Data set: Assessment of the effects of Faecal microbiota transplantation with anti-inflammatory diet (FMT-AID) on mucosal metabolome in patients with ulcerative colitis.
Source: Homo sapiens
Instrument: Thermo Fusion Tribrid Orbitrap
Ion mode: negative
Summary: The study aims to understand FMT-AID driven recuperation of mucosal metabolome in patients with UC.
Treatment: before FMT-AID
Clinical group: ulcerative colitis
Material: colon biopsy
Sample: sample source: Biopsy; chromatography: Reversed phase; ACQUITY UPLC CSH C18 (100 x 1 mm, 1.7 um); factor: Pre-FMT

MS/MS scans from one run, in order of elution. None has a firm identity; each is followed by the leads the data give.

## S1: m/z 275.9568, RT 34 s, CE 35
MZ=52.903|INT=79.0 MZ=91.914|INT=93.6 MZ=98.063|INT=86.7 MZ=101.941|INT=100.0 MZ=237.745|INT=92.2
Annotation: Likely inorganic or metal-containing ion. (p = 0.65) The spectrum may be mixed.

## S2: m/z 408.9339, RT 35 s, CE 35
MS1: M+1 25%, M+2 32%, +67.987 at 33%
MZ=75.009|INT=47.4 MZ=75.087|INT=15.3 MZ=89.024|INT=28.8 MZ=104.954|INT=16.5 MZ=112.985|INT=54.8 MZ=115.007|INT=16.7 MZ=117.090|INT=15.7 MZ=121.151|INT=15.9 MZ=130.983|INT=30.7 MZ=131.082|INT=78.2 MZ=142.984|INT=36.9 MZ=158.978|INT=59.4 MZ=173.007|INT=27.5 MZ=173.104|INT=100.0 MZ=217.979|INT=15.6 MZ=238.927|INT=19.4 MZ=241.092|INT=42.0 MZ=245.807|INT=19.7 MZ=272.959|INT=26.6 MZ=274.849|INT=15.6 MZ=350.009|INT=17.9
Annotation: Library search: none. No formula scored well.

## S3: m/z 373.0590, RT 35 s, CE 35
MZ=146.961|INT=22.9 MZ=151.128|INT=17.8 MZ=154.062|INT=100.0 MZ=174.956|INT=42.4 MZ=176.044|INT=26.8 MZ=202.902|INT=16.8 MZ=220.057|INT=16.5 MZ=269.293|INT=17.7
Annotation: Likely inorganic or metal-containing ion. This scan alone may not settle the call. (p = 0.78) The spectrum may be mixed.

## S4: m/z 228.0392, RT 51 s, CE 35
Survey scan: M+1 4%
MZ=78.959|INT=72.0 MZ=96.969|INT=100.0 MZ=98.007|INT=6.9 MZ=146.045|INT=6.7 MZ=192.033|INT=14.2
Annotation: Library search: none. Candidate ion formulas, none certain: C4H11N3O6P- (57% of fragment height).

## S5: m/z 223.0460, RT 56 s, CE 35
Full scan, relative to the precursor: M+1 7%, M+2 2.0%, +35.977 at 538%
MZ=72.993|INT=36.3(C2HO3-) MZ=75.008|INT=11.3(C2H3O3-) MZ=78.959|INT=100.0 MZ=79.957|INT=8.2 MZ=81.034|INT=24.8(C5H5O-) MZ=85.029|INT=51.8(C4H5O2-) MZ=87.008|INT=12.1(C3H3O3-) MZ=96.855|INT=6.3 MZ=97.029|INT=7.0(C5H5O2-) MZ=99.008|INT=23.7(C4H3O3-) MZ=124.991|INT=39.1 MZ=125.024|INT=60.8(C6H5O3- (loss of CH6O5)) MZ=129.019|INT=57.0(C5H5O4- (loss of C2H6O4)) MZ=143.035|INT=10.0(C6H7O4- (loss of CH4O4)) MZ=147.030|INT=19.5(C5H7O5- (loss of C2H4O3)) MZ=149.965|INT=6.8 MZ=149.974|INT=12.0 MZ=149.984|INT=7.1 MZ=149.996|INT=9.3 MZ=150.006|INT=9.3 MZ=186.866|INT=22.4 MZ=191.852|INT=7.6 MZ=205.035|INT=27.7(C7H9O7- (loss of H2O)) MZ=223.046|INT=65.6(precursor)
Annotation: C7H11O8-; most likely C7H12O8 as [M-H]-. No structure assigned. (p = 0.74).
Chance of each structure: 0.06 Glucono-1,5-lactone, O=C1OC(CO)C(O)C(O)C1O as [M+HCOO]-; 0.06 2,3,5-trihydroxy-4-methoxyhexanedioic acid, COC(C(O)C(=O)O)C(O)C(O)C(=O)O as [M-H]-; 0.03 4,5,6,7,7-pentahydroxy-2-oxoheptanoic acid, O=C(O)C(=O)CC(O)C(O)C(O)C(O)O as [M-H]-; 0.85 not listed

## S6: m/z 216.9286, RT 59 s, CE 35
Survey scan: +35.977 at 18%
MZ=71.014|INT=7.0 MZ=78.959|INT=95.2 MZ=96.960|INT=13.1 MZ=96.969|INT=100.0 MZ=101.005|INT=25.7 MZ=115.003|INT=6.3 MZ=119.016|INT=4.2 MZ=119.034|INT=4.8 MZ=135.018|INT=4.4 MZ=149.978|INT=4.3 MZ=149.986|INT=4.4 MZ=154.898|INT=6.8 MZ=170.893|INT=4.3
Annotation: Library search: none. No formula scored well.

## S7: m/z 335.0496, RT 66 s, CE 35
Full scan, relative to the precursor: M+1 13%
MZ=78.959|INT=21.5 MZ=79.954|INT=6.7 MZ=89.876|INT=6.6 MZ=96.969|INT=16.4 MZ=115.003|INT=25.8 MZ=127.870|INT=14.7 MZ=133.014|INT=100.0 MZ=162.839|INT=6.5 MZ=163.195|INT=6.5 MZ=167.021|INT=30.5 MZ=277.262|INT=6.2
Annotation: Composition C10H7N8O6-; not identified further. Another ion of the same compound would help confirm this.

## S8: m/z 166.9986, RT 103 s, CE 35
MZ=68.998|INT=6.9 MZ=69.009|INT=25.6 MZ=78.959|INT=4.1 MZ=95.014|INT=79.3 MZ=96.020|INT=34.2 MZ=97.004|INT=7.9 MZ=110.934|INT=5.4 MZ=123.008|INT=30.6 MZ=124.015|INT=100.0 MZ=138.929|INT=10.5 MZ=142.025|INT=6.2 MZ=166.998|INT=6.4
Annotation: C7H3O5-; most likely C7H4O5 as [M-H]-. No structure assigned. The spectrum may be mixed.

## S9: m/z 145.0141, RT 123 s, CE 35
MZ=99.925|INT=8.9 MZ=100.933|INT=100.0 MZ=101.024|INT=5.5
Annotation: Composition C5H5O5-; not identified further. Much of the strong signal is not assigned to this ion. The spectrum may be mixed.

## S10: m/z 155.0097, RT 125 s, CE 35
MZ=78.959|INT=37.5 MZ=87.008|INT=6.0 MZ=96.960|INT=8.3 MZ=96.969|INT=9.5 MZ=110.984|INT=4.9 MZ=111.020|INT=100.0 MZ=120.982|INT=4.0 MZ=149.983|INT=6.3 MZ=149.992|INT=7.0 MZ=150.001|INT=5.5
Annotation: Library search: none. No formula scored well. Precursor loses CO2 to 111.020.

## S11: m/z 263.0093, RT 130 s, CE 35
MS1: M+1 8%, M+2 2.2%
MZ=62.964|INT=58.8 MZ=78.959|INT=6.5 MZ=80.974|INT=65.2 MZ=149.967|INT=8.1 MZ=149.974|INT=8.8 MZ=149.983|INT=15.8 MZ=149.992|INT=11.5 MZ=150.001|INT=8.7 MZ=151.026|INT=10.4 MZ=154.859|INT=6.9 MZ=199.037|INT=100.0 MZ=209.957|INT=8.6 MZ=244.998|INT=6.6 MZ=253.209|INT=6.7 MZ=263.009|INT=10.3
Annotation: Tentative composition C5H13O8P2-.

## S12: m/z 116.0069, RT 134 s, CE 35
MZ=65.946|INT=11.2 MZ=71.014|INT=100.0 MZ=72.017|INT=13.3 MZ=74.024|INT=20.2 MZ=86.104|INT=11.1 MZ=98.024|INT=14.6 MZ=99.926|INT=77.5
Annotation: Composition C4H3O4-; not identified further. What was isolated is the M+1 isotope of that ion. The spectrum may be mixed.

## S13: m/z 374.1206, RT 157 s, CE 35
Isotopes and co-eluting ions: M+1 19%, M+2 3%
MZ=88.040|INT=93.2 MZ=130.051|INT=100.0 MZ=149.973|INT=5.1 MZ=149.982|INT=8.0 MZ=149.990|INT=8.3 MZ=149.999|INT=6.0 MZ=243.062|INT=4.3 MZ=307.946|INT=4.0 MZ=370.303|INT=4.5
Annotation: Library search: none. Candidate ion formulas, none certain: C14H20N3O9- (54% of fragment height). Top candidate: [M-H]- of C14H21N3O9. Assuming C14H20N3O9-: assigned ions: 243.062 C9H11N2O6-, 130.051 C5H8NO3-, 88.040 C3H6NO2-.

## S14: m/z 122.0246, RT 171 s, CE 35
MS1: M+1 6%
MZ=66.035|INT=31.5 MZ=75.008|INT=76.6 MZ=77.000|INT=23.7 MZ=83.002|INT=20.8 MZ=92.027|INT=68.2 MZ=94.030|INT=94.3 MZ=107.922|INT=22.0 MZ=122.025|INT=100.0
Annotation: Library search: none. No formula scored well. Precursor loses CO to 94.030.

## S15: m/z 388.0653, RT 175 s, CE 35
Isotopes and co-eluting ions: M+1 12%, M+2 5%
MZ=78.959|INT=30.9(O3P-) MZ=87.009|INT=5.3(C3H3O3-) MZ=96.969|INT=100.0(H2O4P-) MZ=98.061|INT=4.1(C5H8NO-) MZ=114.862|INT=4.2 MZ=149.969|INT=5.2 MZ=149.985|INT=7.8 MZ=149.993|INT=7.2 MZ=150.000|INT=6.5 MZ=199.001|INT=11.2(C4H8O7P-) MZ=370.055|INT=9.2(C11H17NO11P- (loss of H2O))
Annotation: [M-H]- of C11H20NO12P; best candidate, uncertain: 5-N-Acetyl-9-O-phospho-neuraminic acid, CC(=O)NC1C(O)CC(O)(C(=O)O)OC1C(O)C(O)COP(=O)(O)O. Class: Organooxygen compounds. (p = 0.67).
Chance of each structure for C11H20NO12P [M-H]-: 0.67 5-N-Acetyl-9-O-phospho-neuraminic acid, CC(=O)NC1C(O)CC(O)(C(=O)O)OC1C(O)C(O)COP(=O)(O)O; 0.14 CC(=O)NC(C(O)CC(=O)C(=O)O)C(O)C(O)C(O)COP(=O)(O)O; 0.19 not listed
